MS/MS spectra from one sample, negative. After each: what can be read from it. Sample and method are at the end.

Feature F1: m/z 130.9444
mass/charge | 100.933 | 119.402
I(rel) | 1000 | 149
Likely inorganic or metal-containing ion. A better scan would help confirm this. Observed at 549 s. Collision energy 30.

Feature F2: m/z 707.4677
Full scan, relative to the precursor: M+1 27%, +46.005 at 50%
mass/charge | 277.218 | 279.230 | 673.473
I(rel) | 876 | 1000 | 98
Ion formula C40H68O8P-; adduct and structure open. A better scan would help confirm this. Observed at 536 s. Collision energy 30.

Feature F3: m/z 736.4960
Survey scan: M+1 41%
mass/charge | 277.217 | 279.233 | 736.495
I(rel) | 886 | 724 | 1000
Assigned ions: 279.233 C18H31O2-, 277.217 C18H29O2-. Likely formula C41H72NO8P ([M-H]-, ion C41H71NO8P-). Observed at 551 s. Collision energy 30.

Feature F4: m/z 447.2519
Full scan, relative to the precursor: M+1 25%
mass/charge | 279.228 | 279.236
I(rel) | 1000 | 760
Tentative composition C22H40O7P-. Possibly formed in the source. Observed at 539 s. Collision energy 30.

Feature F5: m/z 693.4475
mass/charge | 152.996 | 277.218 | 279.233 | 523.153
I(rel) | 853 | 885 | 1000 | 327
Likely the lipid PA 34:2 (C37H69O8P, [M+Na-2H]-). This ion alone may not settle the call. Observed at 545 s. Collision energy 30.

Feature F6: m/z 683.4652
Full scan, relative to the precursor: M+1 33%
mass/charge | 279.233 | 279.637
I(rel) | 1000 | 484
Tentative composition C38H68O8P-. A better scan would help confirm this. Observed at 541 s. Collision energy 30.

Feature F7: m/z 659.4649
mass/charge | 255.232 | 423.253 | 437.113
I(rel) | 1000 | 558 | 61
Peaks explained: 423.253 C20H40O7P-, 255.232 C16H31O2-. [M-H]- of C36H69O8P; a weak lead is CCCCCCC=CCCCCCCCC(=O)OC(COC(=O)CCCCCCCCCCCCCCC)COP(=O)(O)OC or something close to it. Observed at 543 s. Collision energy 30.
Chance of each structure for C36H69O8P [M-H]-: 0.54 CCCCCCC=CCCCCCCCC(=O)OC(COC(=O)CCCCCCCCCCCCCCC)COP(=O)(O)OC | 0.46 other

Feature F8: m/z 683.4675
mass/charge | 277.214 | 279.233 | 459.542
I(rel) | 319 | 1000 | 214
Likely formula C38H69O8P ([M-H]-, ion C38H68O8P-). Observed at 552 s. Collision energy 30.

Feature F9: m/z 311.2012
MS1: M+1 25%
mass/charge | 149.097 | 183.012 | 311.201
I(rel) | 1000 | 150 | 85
Likely formula C21H28O2 ([M-H]-, ion C21H27O2-). Observed at 555 s. Collision energy 30.
Chance of each structure for C21H28O2 [M-H]-: 0.10 2-[(3,5-diethyl-2-hydroxyphenyl)methyl]-4,6-diethylphenol, CCc1cc(CC)c(O)c(Cc2cc(CC)cc(CC)c2O)c1 | 0.07 Cc1cc(Cc2cc(C)c(C(C)C)cc2O)c(O)cc1C(C)C | 0.06 2-tert-butyl-6-[(3-tert-butyl-2-hydroxyphenyl)methyl]phenol, CC(C)(C)c1cccc(Cc2cccc(C(C)(C)C)c2O)c1O | 0.06 4-tert-butyl-2-[(5-tert-butyl-2-hydroxyphenyl)methyl]phenol, CC(C)(C)c1ccc(O)c(Cc2cc(C(C)(C)C)ccc2O)c1 | 0.71 other

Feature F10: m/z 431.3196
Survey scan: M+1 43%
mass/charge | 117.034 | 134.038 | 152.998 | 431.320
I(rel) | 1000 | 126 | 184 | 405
Likely formula C27H44O4 ([M-H]-, ion C27H43O4-). A better scan would help confirm this. Observed at 549 s. Collision energy 30.

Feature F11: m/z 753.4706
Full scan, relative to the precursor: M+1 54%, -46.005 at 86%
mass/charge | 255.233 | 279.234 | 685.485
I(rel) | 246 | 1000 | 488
Tentative composition C39H71NaO10P-. This ion alone may not settle the call. Observed at 547 s. Collision energy 30.

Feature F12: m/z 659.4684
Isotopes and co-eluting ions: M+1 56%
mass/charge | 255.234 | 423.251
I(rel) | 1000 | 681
Fragments: 423.251 C20H40O7P-, 255.234 C16H31O2-. [M-H]- of C36H69O8P; a weak lead is CCCCCCC=CCCCCCCCC(=O)OC(COC(=O)CCCCCCCCCCCCCCC)COP(=O)(O)OC or something close to it. Observed at 546 s. Collision energy 30.
Chance of each structure for C36H69O8P [M-H]-: 0.54 CCCCCCC=CCCCCCCCC(=O)OC(COC(=O)CCCCCCCCCCCCCCC)COP(=O)(O)OC | 0.46 other

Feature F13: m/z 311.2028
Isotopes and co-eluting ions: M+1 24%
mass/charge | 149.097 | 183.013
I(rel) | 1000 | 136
Likely formula C21H28O2 ([M-H]-, ion C21H27O2-). Observed at 548 s. Collision energy 30.
Chance of each structure for C21H28O2 [M-H]-: 0.10 2-[(3,5-diethyl-2-hydroxyphenyl)methyl]-4,6-diethylphenol, CCc1cc(CC)c(O)c(Cc2cc(CC)cc(CC)c2O)c1 | 0.07 Cc1cc(Cc2cc(C)c(C(C)C)cc2O)c(O)cc1C(C)C | 0.06 2-tert-butyl-6-[(3-tert-butyl-2-hydroxyphenyl)methyl]phenol, CC(C)(C)c1cccc(Cc2cccc(C(C)(C)C)c2O)c1O | 0.06 4-tert-butyl-2-[(5-tert-butyl-2-hydroxyphenyl)methyl]phenol, CC(C)(C)c1ccc(O)c(Cc2cc(C(C)(C)C)ccc2O)c1 | 0.71 other

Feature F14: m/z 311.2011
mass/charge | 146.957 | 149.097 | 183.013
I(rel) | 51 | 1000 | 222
Likely formula C21H28O2 ([M-H]-, ion C21H27O2-). Class: Benzene and substituted derivatives. Observed at 543 s. Collision energy 30.

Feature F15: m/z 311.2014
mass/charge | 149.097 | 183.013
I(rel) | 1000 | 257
Likely formula C21H28O2 ([M-H]-, ion C21H27O2-). Observed at 532 s. Collision energy 30.
Chance of each structure for C21H28O2 [M-H]-: 0.10 2-[(3,5-diethyl-2-hydroxyphenyl)methyl]-4,6-diethylphenol, CCc1cc(CC)c(O)c(Cc2cc(CC)cc(CC)c2O)c1 | 0.07 Cc1cc(Cc2cc(C)c(C(C)C)cc2O)c(O)cc1C(C)C | 0.06 2-tert-butyl-6-[(3-tert-butyl-2-hydroxyphenyl)methyl]phenol, CC(C)(C)c1cccc(Cc2cccc(C(C)(C)C)c2O)c1O | 0.06 4-tert-butyl-2-[(5-tert-butyl-2-hydroxyphenyl)methyl]phenol, CC(C)(C)c1ccc(O)c(Cc2cc(C(C)(C)C)ccc2O)c1 | 0.71 other

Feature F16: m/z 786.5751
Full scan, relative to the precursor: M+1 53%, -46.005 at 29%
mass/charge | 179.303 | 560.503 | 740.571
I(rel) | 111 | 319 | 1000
Main product ions: 740.571 C42H78NO9-, 560.503 C36H66NO3-. Ion formula C43H80NO11-; adduct and structure open. Observed at 536 s. Collision energy 30.

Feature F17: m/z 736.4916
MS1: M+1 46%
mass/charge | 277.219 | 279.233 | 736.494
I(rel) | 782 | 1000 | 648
Likely formula C41H72NO8P ([M-H]-, ion C41H71NO8P-). Class: Glycerophospholipids. Observed at 543 s. Collision energy 30.

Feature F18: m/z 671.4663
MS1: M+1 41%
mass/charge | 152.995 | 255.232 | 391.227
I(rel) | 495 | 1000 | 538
Peaks explained: 255.232 C16H31O2-, 152.995 C3H6O5P-. Likely formula C37H69O8P ([M-H]-, ion C37H68O8P-). Class: Glycerophospholipids. Observed at 548 s. Collision energy 30.

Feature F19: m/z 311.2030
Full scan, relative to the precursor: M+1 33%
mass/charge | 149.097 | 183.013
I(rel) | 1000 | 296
Likely formula C21H28O2 ([M-H]-, ion C21H27O2-). Class: Benzene and substituted derivatives. Observed at 537 s. Collision energy 30.
Chance of each structure for C21H28O2 [M-H]-: 0.10 2-[(3,5-diethyl-2-hydroxyphenyl)methyl]-4,6-diethylphenol, CCc1cc(CC)c(O)c(Cc2cc(CC)cc(CC)c2O)c1 | 0.07 Cc1cc(Cc2cc(C)c(C(C)C)cc2O)c(O)cc1C(C)C | 0.06 2-tert-butyl-6-[(3-tert-butyl-2-hydroxyphenyl)methyl]phenol, CC(C)(C)c1cccc(Cc2cccc(C(C)(C)C)c2O)c1O | 0.06 4-tert-butyl-2-[(5-tert-butyl-2-hydroxyphenyl)methyl]phenol, CC(C)(C)c1ccc(O)c(Cc2cc(C(C)(C)C)ccc2O)c1 | 0.71 other

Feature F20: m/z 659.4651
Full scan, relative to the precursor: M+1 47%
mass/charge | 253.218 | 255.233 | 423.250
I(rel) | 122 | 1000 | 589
Fragment formulas: 423.250 C20H40O7P-, 255.233 C16H31O2-, 253.218 C16H29O2-. [M-H]- of C36H69O8P; a weak lead is CCCCCCC=CCCCCCCCC(=O)OC(COC(=O)CCCCCCCCCCCCCCC)COP(=O)(O)OC or something close to it. Observed at 554 s. Collision energy 30.
Chance of each structure for C36H69O8P [M-H]-: 0.54 CCCCCCC=CCCCCCCCC(=O)OC(COC(=O)CCCCCCCCCCCCCCC)COP(=O)(O)OC | 0.46 other

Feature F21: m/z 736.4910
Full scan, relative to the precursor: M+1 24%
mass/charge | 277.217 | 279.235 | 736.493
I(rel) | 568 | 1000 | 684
Tentative composition C41H71NO8P-. A better scan would help confirm this. Observed at 555 s. Collision energy 30.

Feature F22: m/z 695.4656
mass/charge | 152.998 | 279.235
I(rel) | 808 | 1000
Ion formula C39H68O8P-; adduct and structure open. A better scan would help confirm this. Observed at 540 s. Collision energy 30.

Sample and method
Species: Ipomoea batatas
Instrument: Shimadzu LCMS-9030
Preparation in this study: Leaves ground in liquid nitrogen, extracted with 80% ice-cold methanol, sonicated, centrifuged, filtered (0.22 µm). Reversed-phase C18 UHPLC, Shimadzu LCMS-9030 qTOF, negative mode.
This injection: material: leaves; extract: 80% methanol; method: reversed-phase C18, negative mode, Shimadzu LCMS-9030 qTOF; strain: Atacama; sample source: leaves Biological Replication
Project: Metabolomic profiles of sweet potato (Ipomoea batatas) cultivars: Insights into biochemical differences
